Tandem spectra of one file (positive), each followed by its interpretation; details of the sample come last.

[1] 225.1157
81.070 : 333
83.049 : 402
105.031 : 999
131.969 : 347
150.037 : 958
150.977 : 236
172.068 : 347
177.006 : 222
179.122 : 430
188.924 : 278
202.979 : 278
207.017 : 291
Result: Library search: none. No confident formula. Small ions: 81.070 C6H9+. Observed at 1.2 min.

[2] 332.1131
149.037 : 33
149.060 : 999 "C9H9O2+"
150.064 : 76
205.053 : 33
276.111 : 36
278.083 : 97
292.098 : 196
304.099 : 56
306.076 : 77
318.079 : 85
320.093 : 115
332.110 : 196 "C17H18NO6+ (precursor)"
Result: Best ion formula, uncertain: C17H18NO6+. Observed at 3.4 min.

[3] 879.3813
145.030 : 289
149.058 : 54
177.054 : 999 "C10H9O3+"
178.056 : 74
178.071 : 47 "C6H12NO5+"
191.108 : 53 "C12H15O2+"
201.060 : 98 "C5H13O8+"
235.081 : 54 "C9H15O7+"
248.132 : 101 "C17H16N2+•"
263.013 : 61
263.070 : 84 "C17H11O3+"
265.152 : 47 "C9H21N4O5+"
291.064 : 112
323.093 : 495
324.095 : 168
341.112 : 47
411.192 : 195 "C23H27N2O5+"
412.195 : 47
422.151 : 49 "C26H20N3O3+"
439.190 : 357 "C29H27O4+"
440.187 : 210
581.243 : 49
587.235 : 156 "C28H35N4O10+"
615.235 : 221 "C34H35N2O9+"
616.246 : 136 "C37H34N3O6+"
795.439 : 55
802.061 : 61
879.385 : 564 "C48H55N4O12+ (precursor)"
Result: Best ion formula, uncertain: C48H55N4O12+. Observed at 3.7 min.

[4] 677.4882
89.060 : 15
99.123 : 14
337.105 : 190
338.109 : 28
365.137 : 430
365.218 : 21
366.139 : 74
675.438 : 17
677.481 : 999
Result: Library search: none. Formula candidates: C35H70N2O8P+ (71% of fragment height). Observed at 6.9 min.

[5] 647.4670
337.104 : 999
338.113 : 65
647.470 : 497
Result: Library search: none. Formula candidates: C34H67N2O7S+ (67% of fragment height). Observed at 7.5 min.

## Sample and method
Source: Homo sapiens
MS platform: maXis
Preparation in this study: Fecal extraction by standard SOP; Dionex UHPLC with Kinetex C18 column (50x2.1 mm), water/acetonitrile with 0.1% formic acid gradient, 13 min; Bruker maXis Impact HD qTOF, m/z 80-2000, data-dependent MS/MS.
Run details: material: feces
Project: Danone fermentation study
Keywords: fecal, fermentation, fermented foods
